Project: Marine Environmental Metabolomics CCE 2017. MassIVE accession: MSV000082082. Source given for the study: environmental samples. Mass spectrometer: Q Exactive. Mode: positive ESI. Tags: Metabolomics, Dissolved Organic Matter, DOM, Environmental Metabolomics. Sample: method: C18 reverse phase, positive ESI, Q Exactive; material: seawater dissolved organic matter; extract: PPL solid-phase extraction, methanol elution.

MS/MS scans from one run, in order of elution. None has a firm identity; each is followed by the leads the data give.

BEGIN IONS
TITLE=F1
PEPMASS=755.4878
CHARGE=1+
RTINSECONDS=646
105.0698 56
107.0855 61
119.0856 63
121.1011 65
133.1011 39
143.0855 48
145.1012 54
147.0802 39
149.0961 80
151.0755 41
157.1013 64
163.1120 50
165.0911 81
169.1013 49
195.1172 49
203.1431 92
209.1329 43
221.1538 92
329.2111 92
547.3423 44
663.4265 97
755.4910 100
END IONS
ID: Tentative formulas, best first: C48H67O7+ 0.72. If right, neutral C48H66O7, [M+H]+. If C48H67O7+: peaks explained: 663.4265 C41H59O7+, 547.3423 C35H47O5+, 329.2111 C21H29O3+, 221.1538 C14H21O2+, 209.1329 C16H17+, 203.1431 C14H19O+, 195.1172 C15H15+, 169.1013 C13H13+, 165.0911 C10H13O2+, 163.1120 C11H15O+, 157.1013 C12H13+, 151.0755 C9H11O2+, 149.0961 C10H13O+, 147.0802 C10H11O+, 145.1012 C11H13+, 143.0855 C11H11+, 133.1011 C10H13+, 121.1011 C9H13+, 119.0856 C9H11+, 107.0855 C8H11+, 105.0698 C8H9+.

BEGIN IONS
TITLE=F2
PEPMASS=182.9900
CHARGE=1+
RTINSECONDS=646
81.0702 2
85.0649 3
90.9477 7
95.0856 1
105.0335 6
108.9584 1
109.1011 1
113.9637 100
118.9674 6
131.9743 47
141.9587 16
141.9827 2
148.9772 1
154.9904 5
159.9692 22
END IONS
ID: Likely inorganic or metal-containing ion.

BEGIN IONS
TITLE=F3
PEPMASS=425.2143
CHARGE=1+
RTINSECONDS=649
81.0700 19 C6H9+
93.0698 6 C7H9+
95.0855 12 C7H11+
107.0857 12 C8H11+
109.1012 12 C8H13+
121.1014 7 C9H13+
135.1167 6 C10H15+
137.1327 8 C10H17+
143.0858 7 C11H11+
147.1168 6 C11H15+
157.1012 11 C12H13+
163.1482 7 C12H19+
185.1328 6 C14H17+
197.1327 6 C15H17+
199.1476 9 C15H19+
211.1480 15 C16H19+
253.1955 6 C19H25+
281.1351 7 C13H22NaO5+
365.1931 30 C18H30NaO6+ loss of C2H4O2
389.3225 10
407.3316 16
425.2152 100 C20H34NaO8+ precursor
END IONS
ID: Best ion formula, uncertain: C20H34NaO8+.

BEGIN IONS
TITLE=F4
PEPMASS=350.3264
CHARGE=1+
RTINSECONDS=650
85.1013 59 C6H13+
87.0442 4
89.0598 71
99.1170 8 C7H15+
103.0388 5 C4H7O3+
103.0755 10 C5H11O2+
107.0703 8 C4H11O3+
113.1326 4 C8H17+
119.0706 4
127.1485 2
133.0858 20
151.0966 100 C6H15O4+
165.0757 2
185.1535 14 C11H21O2+
304.2622 2
309.2065 1
333.3000 26 C19H41O4+ loss of NH3
END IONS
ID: Tentatively 2-[2-(2-tridecoxyethoxy)ethoxy]ethanol, CCCCCCCCCCCCCOCCOCCOCCO or a related isomer (C19H40O4, [M+NH4]+). Class: Organooxygen compounds.
Ranked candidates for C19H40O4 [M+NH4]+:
- 2-[2-(2-tridecoxyethoxy)ethoxy]ethanol, CCCCCCCCCCCCCOCCOCCOCCO, p=0.57
- not listed, p=0.43

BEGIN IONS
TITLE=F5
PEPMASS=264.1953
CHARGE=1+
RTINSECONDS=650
120.0442 2
137.0472 27 C7H7NO2+•
152.0707 93 C8H10NO2+
223.2059 11
264.1956 100 C16H26NO2+ precursor
END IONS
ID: Best ion formula, uncertain: C16H26NO2+.
Ranked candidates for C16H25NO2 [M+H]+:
- octan-2-yl 4-(methylamino)benzoate, CCCCCCC(C)OC(=O)c1ccc(NC)cc1, p=0.09
- 2-ethylhexyl 4-(methylamino)benzoate, CCCCC(CC)COC(=O)c1ccc(NC)cc1, p=0.06
- not listed, p=0.85

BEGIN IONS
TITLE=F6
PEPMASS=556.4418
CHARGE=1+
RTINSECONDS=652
83.0856 3
85.1013 20 C6H13+
87.0442 7 C4H7O2+
89.0598 100 C4H9O2+
97.1013 4 C7H13+
99.1166 4
107.0701 1
111.1167 3
117.0908 6 C6H13O2+
133.0860 57 C6H13O3+
169.1948 2
177.1124 20 C8H17O4+
213.2219 2
221.1387 4 C10H21O5+
239.1502 1
257.2479 9 C16H33O2+
283.1751 3
301.2730 4 C18H37O3+
327.1982 1
371.2295 6
447.3460 2
539.4153 9 C28H59O9+ loss of NH3
END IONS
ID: Tentatively Octaethylene glycol monododecyl ether, CCCCCCCCCCCCOCCOCCOCCOCCOCCOCCOCCOCCO or a related isomer (C28H58O9, [M+NH4]+). Class: Organooxygen compounds.
Ranked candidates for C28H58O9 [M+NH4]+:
- Octaethylene glycol monododecyl ether, CCCCCCCCCCCCOCCOCCOCCOCCOCCOCCOCCOCCO, p=0.58
- not listed, p=0.42

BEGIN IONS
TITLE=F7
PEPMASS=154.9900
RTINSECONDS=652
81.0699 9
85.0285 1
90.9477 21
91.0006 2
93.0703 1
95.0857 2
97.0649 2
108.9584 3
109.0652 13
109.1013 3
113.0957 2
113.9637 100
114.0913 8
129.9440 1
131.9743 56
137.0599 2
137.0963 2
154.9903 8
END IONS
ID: Reads as iron adduct ion (FeC4H7N2O+).

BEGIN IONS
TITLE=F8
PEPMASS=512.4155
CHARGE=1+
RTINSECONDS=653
83.0858 2
85.1013 17 C6H13+
87.0441 3
89.0598 100 C4H9O2+
97.1011 5 C7H13+
99.1168 3
107.0704 2
111.1170 3
113.1324 2
117.0911 6 C6H13O2+
133.0860 57 C6H13O3+
169.1952 2
177.1123 17 C8H17O4+
213.2217 3
221.1387 4
239.1492 2
257.2469 7 C16H33O2+
283.1741 3
301.2729 4
327.2014 10 C14H31O8+
447.3490 3
495.3890 13 C26H55O8+ loss of NH3
END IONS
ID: [M+NH4]+ of C26H54O8; probably Dodecylheptaglycol, CCCCCCCCCCCCOCCOCCOCCOCCOCCOCCOCCO or a near isomer. Class: Organooxygen compounds.
Ranked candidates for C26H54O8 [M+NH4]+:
- Dodecylheptaglycol, CCCCCCCCCCCCOCCOCCOCCOCCOCCOCCOCCO, p=0.70
- not listed, p=0.30

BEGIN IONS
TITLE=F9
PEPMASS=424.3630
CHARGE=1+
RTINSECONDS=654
83.0857 2
85.1013 17 C6H13+
87.0441 2
89.0597 100
97.1013 4 C7H13+
99.1169 2
107.0702 3
111.1167 3
113.1325 2
117.0909 3
133.0859 56
151.0964 4 C6H15O4+
169.1949 2
177.1122 11
195.1227 3
213.2217 2
239.1489 22 C10H23O6+
257.2472 6
301.2730 3
363.3113 1
407.3370 27 C22H47O6+ loss of NH3
END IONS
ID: [M+NH4]+ of C22H46O6; probably Laureth-5, CCCCCCCCCCCCOCCOCCOCCOCCOCCO or a near isomer. Class: Organooxygen compounds.
Ranked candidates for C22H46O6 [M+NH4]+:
- Laureth-5, CCCCCCCCCCCCOCCOCCOCCOCCOCCO, p=0.82
- not listed, p=0.18

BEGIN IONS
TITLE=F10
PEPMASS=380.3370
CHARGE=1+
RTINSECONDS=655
83.0856 1
85.1013 16 C6H13+
89.0597 100
97.1012 2
99.1169 2
107.0702 7 C4H11O3+
111.1167 2
113.1324 1
133.0859 43
151.0967 7 C6H15O4+
169.1948 1
177.1121 11
195.1227 38 C8H19O5+
257.2474 4
319.2849 1
363.3108 41 C20H43O5+ loss of NH3
END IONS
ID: [M+NH4]+ of C20H42O5; probably 3,6,9,12-Tetraoxatetracosan-1-ol, CCCCCCCCCCCCOCCOCCOCCOCCO or a near isomer. Class: Organooxygen compounds.
Ranked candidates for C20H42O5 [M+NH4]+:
- 3,6,9,12-Tetraoxatetracosan-1-ol, CCCCCCCCCCCCOCCOCCOCCOCCO, p=0.83
- 2-[2-[2-[2-(3-methylundecoxy)ethoxy]ethoxy]ethoxy]ethanol, CCCCCCCCC(C)CCOCCOCCOCCOCCO, p=0.06
- not listed, p=0.11

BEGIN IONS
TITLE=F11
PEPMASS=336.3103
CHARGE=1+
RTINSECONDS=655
81.0700 1
83.0857 2
85.1013 16 C6H13+
89.0598 100
95.0855 1
97.1013 3
99.1170 2
107.0703 6 C4H11O3+
111.1168 1
130.0863 1
133.0859 28
151.0966 71 C6H15O4+
257.2470 2
319.2838 22 C18H39O4+ loss of NH3
END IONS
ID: [M+NH4]+ of C18H38O4; probably Triethylene Glycol Monododecyl Ether, CCCCCCCCCCCCOCCOCCOCCO or a near isomer. Class: Organooxygen compounds.
Ranked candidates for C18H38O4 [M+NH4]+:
- Triethylene Glycol Monododecyl Ether, CCCCCCCCCCCCOCCOCCOCCO, p=0.72
- 2-[2-[2-(10-methylundecoxy)ethoxy]ethoxy]ethanol, CC(C)CCCCCCCCCOCCOCCOCCO, p=0.06
- 2-[2-[2-(3-methylundecoxy)ethoxy]ethoxy]ethanol, CCCCCCCCC(C)CCOCCOCCOCCO, p=0.05
- 2-[2-[2-(9-methylundecoxy)ethoxy]ethoxy]ethanol, CCC(C)CCCCCCCCOCCOCCOCCO, p=0.04
- 2-[2-[2-(5-methylundecoxy)ethoxy]ethoxy]ethanol, CCCCCCC(C)CCCCOCCOCCOCCO, p=0.03
- not listed, p=0.10

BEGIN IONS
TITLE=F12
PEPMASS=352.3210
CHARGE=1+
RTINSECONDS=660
79.0545 6 C6H7+
81.0700 76 C6H9+
83.0857 20 C6H11+
93.0700 10 C7H9+
95.0856 77 C7H11+
97.1011 14 C7H13+
107.0856 10 C8H11+
109.1012 49 C8H13+
121.1012 12 C9H13+
123.1167 27 C9H15+
133.1010 6 C10H13+
135.1167 9 C10H15+
137.1324 13 C10H17+
141.1274 8 C9H17O+
149.1326 7 C11H17+
151.1483 8 C11H19+
161.1324 9 C12H17+
173.1325 6 C13H17+
195.1738 6 C13H23O+
317.2841 19 C22H37O+ loss of H2O + NH3
335.2942 100 C22H39O2+ loss of NH3
352.3216 24 C22H42NO2+ precursor
END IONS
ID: A weak lead: FA 22:3, C22H38O2, [M+NH4]+.

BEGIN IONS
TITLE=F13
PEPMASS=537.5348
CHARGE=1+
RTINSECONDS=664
281.2947 27 C18H37N2+
282.2787 100 C18H36NO+
299.3051 19 C18H39N2O+
537.5352 6 C34H69N2O2+ precursor
END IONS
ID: [M+H]+ of C34H68N2O2; probably N-[2-(hexadecanoylamino)ethyl]hexadecanamide, CCCCCCCCCCCCCCCC(=O)NCCNC(=O)CCCCCCCCCCCCCCC or a near isomer. Class: Fatty Acyls.
Ranked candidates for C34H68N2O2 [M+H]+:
- N-[2-(hexadecanoylamino)ethyl]hexadecanamide, CCCCCCCCCCCCCCCC(=O)NCCNC(=O)CCCCCCCCCCCCCCC, p=0.73
- 2-hexyl-N-[2-(2-hexyldecanoylamino)ethyl]decanamide, CCCCCCCCC(CCCCCC)C(=O)NCCNC(=O)C(CCCCCC)CCCCCCCC, p=0.04
- not listed, p=0.23

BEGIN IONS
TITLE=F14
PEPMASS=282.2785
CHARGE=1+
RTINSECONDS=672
81.0700 24 C6H9+
83.0856 41 C6H11+
85.1012 10 C6H13+
93.0699 12 C7H9+
95.0855 29 C7H11+
97.0648 14 C6H9O+
97.1012 45 C7H13+
100.0757 15 C5H10NO+
107.0855 12 C8H11+
109.1012 20 C8H13+
111.0805 15 C7H11O+
111.1168 24 C8H15+
114.0914 17 C6H12NO+
121.1012 21 C9H13+
123.1168 10 C9H15+
128.1070 10 C7H14NO+
135.1168 28 C10H15+
149.1326 20 C11H17+
163.1482 12
247.2419 42 C18H31+ loss of H2O + NH3
265.2523 36 C18H33O+ loss of NH3
282.2787 100 C18H36NO+ precursor
END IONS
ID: A weak lead: FA 18:1 amide, C18H35NO, [M+H]+.

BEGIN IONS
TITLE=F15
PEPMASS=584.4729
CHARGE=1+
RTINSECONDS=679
83.0857 4
85.1013 16 C6H13+
87.0442 3
89.0597 100 C4H9O2+
97.1013 6 C7H13+
99.1169 1
107.0703 4
111.1169 3
117.0910 7 C6H13O2+
131.0703 1
133.0859 60 C6H13O3+
177.1121 16 C8H17O4+
221.1386 2
239.1485 1
241.2515 1
283.1759 3
285.2781 7 C18H37O2+
327.2002 2
329.3039 4
371.2281 8 C16H35O9+
447.3481 4
567.4473 10 C30H63O9+ loss of NH3
END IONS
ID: Tentatively CCCCCCCCCCCCCCOCCOCCOCCOCCOCCOCCOCCOCCO or a related isomer (C30H62O9, [M+NH4]+). Class: Organooxygen compounds.
Ranked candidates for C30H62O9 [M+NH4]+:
- CCCCCCCCCCCCCCOCCOCCOCCOCCOCCOCCOCCOCCO, p=0.65
- not listed, p=0.35

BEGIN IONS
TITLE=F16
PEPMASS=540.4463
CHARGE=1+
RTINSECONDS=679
83.0857 5 C6H11+
85.1013 16 C6H13+
87.0442 3
89.0597 100
97.1012 6 C7H13+
99.1167 3
107.0702 2
111.1168 3
117.0909 4 C6H13O2+
125.1327 2
133.0859 52
177.1122 15
197.2262 1
221.1394 3
283.1754 1
285.2793 5 C18H37O2+
327.2005 8 C14H31O8+
329.3062 3
447.3458 3
523.4208 11 C28H59O8+ loss of NH3
END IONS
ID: Tentatively CCCCCCCCCCCCCCOCCOCCOCCOCCOCCOCCOCCO or a related isomer (C28H58O8, [M+NH4]+). Class: Organooxygen compounds.
Ranked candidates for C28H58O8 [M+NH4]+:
- CCCCCCCCCCCCCCOCCOCCOCCOCCOCCOCCOCCO, p=0.53
- not listed, p=0.47

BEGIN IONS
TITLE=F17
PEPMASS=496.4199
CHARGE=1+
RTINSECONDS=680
83.0856 3
85.1012 16 C6H13+
87.0441 2
89.0597 100
97.1011 4 C7H13+
99.1170 1
107.0704 3
111.1168 2
117.0912 3
125.1324 1
133.0859 54
177.1122 18
195.1226 3
239.1494 3
241.2527 2
283.1745 14 C12H27O7+
285.2775 6
329.3047 3
447.3463 4
479.3938 19 C26H55O7+ loss of NH3
END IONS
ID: Tentatively 3,6,9,12,15,18-Hexaoxadotriacontan-1-ol, CCCCCCCCCCCCCCOCCOCCOCCOCCOCCOCCO or a related isomer (C26H54O7, [M+NH4]+).
Ranked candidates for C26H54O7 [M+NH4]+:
- 3,6,9,12,15,18-Hexaoxadotriacontan-1-ol, CCCCCCCCCCCCCCOCCOCCOCCOCCOCCOCCO, p=0.59
- not listed, p=0.41

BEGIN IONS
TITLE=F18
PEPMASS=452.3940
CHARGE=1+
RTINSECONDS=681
83.0858 2
85.1013 17 C6H13+
87.0441 2
89.0597 100
97.1012 5 C7H13+
99.1167 2
107.0701 3
111.1169 2
117.0911 2
125.1323 1
133.0859 54
151.0963 4
177.1121 10
195.1225 3
221.1384 1
239.1488 21 C10H23O6+
285.2785 3
329.3047 1
391.3436 1
435.3680 22 C24H51O6+ loss of NH3
447.3453 3
END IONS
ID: [M+NH4]+ of C24H50O6; probably CCCCCCCCCCCCCCOCCOCCOCCOCCOCCO or a near isomer.
Ranked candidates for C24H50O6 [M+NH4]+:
- CCCCCCCCCCCCCCOCCOCCOCCOCCOCCO, p=0.73
- not listed, p=0.27

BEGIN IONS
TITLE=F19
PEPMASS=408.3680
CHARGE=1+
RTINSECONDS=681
83.0856 3
85.1013 15 C6H13+
87.0442 1
89.0597 100
97.1013 3
99.1168 2
107.0703 8 C4H11O3+
111.1170 2
133.0859 45
151.0965 7 C6H15O4+
177.1121 10
195.1227 42 C8H19O5+
285.2785 2
391.3418 35 C22H47O5+ loss of NH3
END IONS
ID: Tentatively 2-[2-[2-(2-tetradecoxyethoxy)ethoxy]ethoxy]ethanol, CCCCCCCCCCCCCCOCCOCCOCCOCCO or a related isomer (C22H46O5, [M+NH4]+).
Ranked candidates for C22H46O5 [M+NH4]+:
- 2-[2-[2-(2-tetradecoxyethoxy)ethoxy]ethoxy]ethanol, CCCCCCCCCCCCCCOCCOCCOCCOCCO, p=0.69
- not listed, p=0.31

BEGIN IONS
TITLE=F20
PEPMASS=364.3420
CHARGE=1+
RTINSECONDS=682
83.0856 2
85.1013 14 C6H13+
89.0597 100
97.1014 3
99.1164 1
107.0703 7 C4H11O3+
111.1168 1
133.0859 27
151.0965 70 C6H15O4+
285.2783 2
347.3159 16 C20H43O4+ loss of NH3
END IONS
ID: Tentatively 2-[2-(2-tetradecoxyethoxy)ethoxy]ethanol, CCCCCCCCCCCCCCOCCOCCOCCO or a related isomer (C20H42O4, [M+NH4]+). Class: Organooxygen compounds.
Ranked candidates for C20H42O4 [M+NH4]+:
- 2-[2-(2-tetradecoxyethoxy)ethoxy]ethanol, CCCCCCCCCCCCCCOCCOCCOCCO, p=0.61
- not listed, p=0.39

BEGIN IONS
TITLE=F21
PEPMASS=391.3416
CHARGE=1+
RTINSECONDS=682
83.0857 2
85.1013 14 C6H13+
89.0597 100
97.1015 3
107.0705 2
133.0858 33
138.1418 2
149.0234 77
151.0968 9 C6H15O4+
167.0338 4
177.1120 4
195.1228 22 C8H19O5+
391.3422 4 C22H47O5+ precursor
END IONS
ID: [M+H]+ of C22H46O5; probably 2-[2-[2-(2-tetradecoxyethoxy)ethoxy]ethoxy]ethanol, CCCCCCCCCCCCCCOCCOCCOCCOCCO or a near isomer. Class: Organooxygen compounds.
Ranked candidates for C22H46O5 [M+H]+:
- 2-[2-[2-(2-tetradecoxyethoxy)ethoxy]ethoxy]ethanol, CCCCCCCCCCCCCCOCCOCCOCCOCCO, p=0.71
- not listed, p=0.29

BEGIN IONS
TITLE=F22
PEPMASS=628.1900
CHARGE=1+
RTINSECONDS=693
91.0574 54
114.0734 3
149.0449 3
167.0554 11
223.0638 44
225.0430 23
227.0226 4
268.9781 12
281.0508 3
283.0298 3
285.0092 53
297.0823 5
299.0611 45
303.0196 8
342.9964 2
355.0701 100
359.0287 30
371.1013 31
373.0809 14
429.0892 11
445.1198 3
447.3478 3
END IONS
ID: Likely siloxane background ion.
